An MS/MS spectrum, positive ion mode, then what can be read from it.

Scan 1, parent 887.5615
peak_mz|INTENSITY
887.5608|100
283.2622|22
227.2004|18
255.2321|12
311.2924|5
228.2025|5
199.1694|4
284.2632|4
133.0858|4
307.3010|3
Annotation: Ion formula probably C47H84O13P+. A better scan would help confirm this. Retention 10.4 min.
Annotated peaks: 887.5608 = C47H84O13P+ precursor; 311.2924 = C20H39O2+; 307.3010 = C21H39O+; 283.2622 = C18H35O2+; 255.2321 = C16H31O2+; 227.2004 = C14H27O2+; 199.1694 = C12H23O2+

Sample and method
Source given for the study: food metagenome
Acquired on: maXis
Preparation in this study: Standard ethanol extraction; C18 reversed-phase UHPLC; Bruker maXis Impact Q-TOF, positive polarity data-dependent MS/MS.
Method: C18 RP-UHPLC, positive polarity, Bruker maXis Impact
Material: honey maple turkey
Extract: ethanol
Dataset: GFOP - Food - Plate5 meat
